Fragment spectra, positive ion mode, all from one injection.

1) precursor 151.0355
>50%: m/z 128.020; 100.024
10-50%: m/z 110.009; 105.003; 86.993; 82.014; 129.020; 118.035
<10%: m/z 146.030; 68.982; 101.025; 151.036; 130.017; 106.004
Likely magnesium adduct ion: MgC5H7N2O2+. Elutes at 305 s.

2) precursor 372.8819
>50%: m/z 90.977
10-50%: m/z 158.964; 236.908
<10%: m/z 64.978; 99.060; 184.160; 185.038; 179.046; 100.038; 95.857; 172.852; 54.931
Reads as inorganic or metal-containing ion. Elutes at 317 s.

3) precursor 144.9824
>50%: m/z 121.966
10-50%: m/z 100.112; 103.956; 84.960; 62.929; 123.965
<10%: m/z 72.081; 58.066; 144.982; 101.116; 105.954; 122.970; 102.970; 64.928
Reads as inorganic or metal-containing ion. Elutes at 308 s.

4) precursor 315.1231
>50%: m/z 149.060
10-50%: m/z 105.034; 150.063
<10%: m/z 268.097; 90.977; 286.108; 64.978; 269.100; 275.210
Tentative composition C18H19O5+. Another ion of the same compound would help confirm this. Elutes at 303 s.

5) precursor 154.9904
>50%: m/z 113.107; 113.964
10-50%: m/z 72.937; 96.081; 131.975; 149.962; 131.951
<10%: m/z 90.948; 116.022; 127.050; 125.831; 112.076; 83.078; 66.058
Reads as inorganic or metal-containing ion. Elutes at 331 s.

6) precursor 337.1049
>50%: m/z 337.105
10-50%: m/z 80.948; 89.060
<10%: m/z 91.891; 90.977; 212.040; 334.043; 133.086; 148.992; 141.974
Tentative composition C18H18NaO5+. Another ion of the same compound would help confirm this. Elutes at 303 s.

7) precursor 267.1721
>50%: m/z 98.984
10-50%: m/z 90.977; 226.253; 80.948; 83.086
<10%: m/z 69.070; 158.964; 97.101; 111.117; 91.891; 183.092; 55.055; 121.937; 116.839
Peaks explained: 98.984 H4O4P+, 83.086 C6H11+. [M+H]+ of C12H27O4P; best candidate, uncertain: Tributyl phosphate, CCCCOP(=O)(OCCCC)OCCCC. Likely class: Organic phosphoric acids and derivatives. Elutes at 318 s.
Chance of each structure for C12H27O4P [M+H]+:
Tributyl phosphate, CCCCOP(=O)(OCCCC)OCCCC (0.60)
Triisobutyl phosphate, CC(C)COP(=O)(OCC(C)C)OCC(C)C (0.06)
something else (0.34)

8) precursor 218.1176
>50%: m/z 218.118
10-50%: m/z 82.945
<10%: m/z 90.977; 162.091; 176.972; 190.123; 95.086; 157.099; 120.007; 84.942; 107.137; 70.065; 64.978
By mass alone: 95.086 C7H11+, 70.065 C4H8N+. No confident formula. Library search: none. Elutes at 299 s.

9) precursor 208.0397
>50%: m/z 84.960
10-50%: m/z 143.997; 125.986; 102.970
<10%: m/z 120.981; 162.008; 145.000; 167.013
Likely calcium adduct ion: CaC7H10N3O2+. Elutes at 300 s.

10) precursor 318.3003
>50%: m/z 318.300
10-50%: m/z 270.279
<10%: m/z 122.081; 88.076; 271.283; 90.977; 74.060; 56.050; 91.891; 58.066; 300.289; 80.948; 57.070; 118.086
Neutral losses: H2O to 300.289. Fragment formulas: 270.279 C17H36NO+, 122.081 C4H12NO3+, 88.076 C4H10NO+. Tentatively N,N-bis(2-hydroxyethyl)tetradecan-1-amine oxide, CCCCCCCCCCCCCC[N+]([O-])(CCO)CCO or a related isomer (C18H39NO3, [M+H]+). Elutes at 287 s.
Chance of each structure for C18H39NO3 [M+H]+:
N,N-bis(2-hydroxyethyl)tetradecan-1-amine oxide, CCCCCCCCCCCCCC[N+]([O-])(CCO)CCO (0.69)
something else (0.31)

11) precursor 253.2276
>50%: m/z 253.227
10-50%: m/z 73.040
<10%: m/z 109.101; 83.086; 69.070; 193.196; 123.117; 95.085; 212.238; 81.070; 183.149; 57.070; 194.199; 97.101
Main product ions: 193.196 C14H25+, 123.117 C9H15+, 109.101 C8H13+, 83.086 C6H11+, 73.040 C2H5N2O+, 69.070 C5H9+. Tentative composition C15H29N2O+. Elutes at 297 s.

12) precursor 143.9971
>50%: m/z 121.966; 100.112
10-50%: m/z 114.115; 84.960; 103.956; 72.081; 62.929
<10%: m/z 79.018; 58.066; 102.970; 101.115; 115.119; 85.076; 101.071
By mass alone: 79.018 C5H3O+. No confident formula. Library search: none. Elutes at 296 s.

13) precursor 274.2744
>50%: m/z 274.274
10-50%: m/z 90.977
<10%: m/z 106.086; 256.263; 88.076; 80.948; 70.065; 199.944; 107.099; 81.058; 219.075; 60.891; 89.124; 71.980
Neutral losses: H2O to 256.263. The ion is C16H36NO2+. Elutes at 307 s.

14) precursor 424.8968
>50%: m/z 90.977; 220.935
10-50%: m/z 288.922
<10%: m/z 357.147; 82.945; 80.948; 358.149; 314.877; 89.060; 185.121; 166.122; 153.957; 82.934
Reads as inorganic or metal-containing ion. A better scan would help confirm this. Elutes at 330 s.

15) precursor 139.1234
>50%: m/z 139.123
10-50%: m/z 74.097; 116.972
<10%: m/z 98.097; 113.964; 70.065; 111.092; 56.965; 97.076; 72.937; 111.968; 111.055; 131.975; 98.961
Neutral losses: C2H4 to 111.092, C3H6 to 97.076. Tentative composition C8H15N2+. A better scan would help confirm this. Elutes at 304 s.

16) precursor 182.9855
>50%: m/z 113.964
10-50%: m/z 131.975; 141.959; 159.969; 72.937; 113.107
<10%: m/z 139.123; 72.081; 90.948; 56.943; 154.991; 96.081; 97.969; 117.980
Reads as inorganic or metal-containing ion. Elutes at 309 s.

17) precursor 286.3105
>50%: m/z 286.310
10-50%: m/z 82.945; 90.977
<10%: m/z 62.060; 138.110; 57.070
Tentative composition C18H40NO+. A better scan would help confirm this. Elutes at 315 s.

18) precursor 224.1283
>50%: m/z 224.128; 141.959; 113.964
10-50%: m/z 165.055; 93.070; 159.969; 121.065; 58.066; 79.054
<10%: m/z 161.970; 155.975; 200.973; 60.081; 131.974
Neutral losses: C3H9N to 165.055. Main product ions: 165.055 C9H9O3+, 93.070 C7H9+. The ion is C12H18NO3+. Elutes at 320 s.

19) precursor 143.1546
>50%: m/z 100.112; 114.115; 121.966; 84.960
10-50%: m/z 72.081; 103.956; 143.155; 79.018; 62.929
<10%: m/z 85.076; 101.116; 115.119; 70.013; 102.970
Peaks explained: 100.112 C6H14N+, 85.076 C4H9N2+, 72.081 C4H10N+. Ion C8H19N2+, likely [M+H]+ of C8H18N2; structure open. Elutes at 295 s.

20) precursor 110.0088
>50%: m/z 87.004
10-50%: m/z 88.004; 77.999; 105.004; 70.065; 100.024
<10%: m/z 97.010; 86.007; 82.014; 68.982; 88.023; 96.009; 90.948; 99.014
Likely magnesium adduct ion: MgC3H4NO2+. Elutes at 320 s.

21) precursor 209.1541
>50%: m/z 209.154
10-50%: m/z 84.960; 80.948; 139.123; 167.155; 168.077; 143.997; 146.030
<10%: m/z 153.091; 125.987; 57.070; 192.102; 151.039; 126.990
Neutral losses: C4H8 to 153.091. Tentative composition C13H21O2+. This spectrum alone may not be enough to confirm it. Some main peaks are unassigned, so the spectrum may be mixed. Elutes at 285 s.

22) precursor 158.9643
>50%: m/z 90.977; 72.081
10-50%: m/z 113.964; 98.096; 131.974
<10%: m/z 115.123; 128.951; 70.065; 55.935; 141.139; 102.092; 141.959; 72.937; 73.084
Reads as inorganic or metal-containing ion. A better scan would help confirm this. Elutes at 319 s.

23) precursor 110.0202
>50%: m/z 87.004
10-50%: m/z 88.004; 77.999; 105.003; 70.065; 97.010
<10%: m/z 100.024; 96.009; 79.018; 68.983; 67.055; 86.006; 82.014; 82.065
Likely magnesium adduct ion: MgC2H4N3O+. Elutes at 323 s.

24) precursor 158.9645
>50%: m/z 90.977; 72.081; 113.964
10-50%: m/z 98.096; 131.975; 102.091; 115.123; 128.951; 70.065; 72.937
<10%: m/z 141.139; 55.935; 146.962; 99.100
Reads as inorganic or metal-containing ion. A better scan would help confirm this. Elutes at 298 s.

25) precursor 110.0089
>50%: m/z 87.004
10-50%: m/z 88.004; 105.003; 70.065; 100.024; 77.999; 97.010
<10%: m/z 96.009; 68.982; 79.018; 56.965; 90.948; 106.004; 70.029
Likely magnesium adduct ion: MgC3H4NO2+. Elutes at 299 s.

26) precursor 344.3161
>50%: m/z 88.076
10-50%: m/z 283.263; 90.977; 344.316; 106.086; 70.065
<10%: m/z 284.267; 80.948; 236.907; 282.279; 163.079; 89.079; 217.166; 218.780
Tentatively N,N-bis(2-hydroxyethyl)hexadecanamide, CCCCCCCCCCCCCCCC(=O)N(CCO)CCO or a related isomer (C20H41NO3, [M+H]+). Likely class: Fatty Acyls. A better scan would help confirm this. Elutes at 321 s.
Chance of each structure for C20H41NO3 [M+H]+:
N,N-bis(2-hydroxyethyl)hexadecanamide, CCCCCCCCCCCCCCCC(=O)N(CCO)CCO (0.52)
2-(2-hydroxyethylamino)ethyl hexadecanoate, CCCCCCCCCCCCCCCC(=O)OCCNCCO (in silico) (0.04)
something else (0.44)

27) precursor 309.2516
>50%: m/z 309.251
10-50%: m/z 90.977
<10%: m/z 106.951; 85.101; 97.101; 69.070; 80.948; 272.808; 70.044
Tentative composition C16H34N2NaO2+. Another ion of the same compound would help confirm this. Elutes at 306 s.

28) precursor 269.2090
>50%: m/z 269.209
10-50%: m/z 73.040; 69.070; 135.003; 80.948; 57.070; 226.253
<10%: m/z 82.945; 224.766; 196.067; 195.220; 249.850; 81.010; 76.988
The ion is C14H30NaO3+. Another ion of the same compound would help confirm this. Elutes at 326 s.

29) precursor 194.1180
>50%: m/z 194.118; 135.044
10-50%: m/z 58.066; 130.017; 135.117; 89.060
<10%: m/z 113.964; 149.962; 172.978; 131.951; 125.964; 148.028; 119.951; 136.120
Neutral losses: C3H9N to 135.044. Fragments: 135.117 C10H15+, 135.044 C8H7O2+, 58.066 C3H8N+. Tentative composition C11H16NO2+. Elutes at 315 s.
Chance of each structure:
(3-carboxyphenyl)methyl-trimethylazanium, C[N+](C)(C)Cc1cccc(C(=O)O)c1 as [M]+ (0.34)
(4-carboxyphenyl)methyl-trimethylazanium, C[N+](C)(C)Cc1ccc(C(=O)O)cc1 as [M]+ (0.12)
1,3-Benzodioxolylbutanamine, CCC(N)Cc1ccc2c(c1)OCO2 as [M+H]+ (0.05)
something else (0.49)

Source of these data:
Instrument: Q Exactive
Run type: pooled QC
Data set: U19 T1000 Serum Untargeted Metabolomics
MassIVE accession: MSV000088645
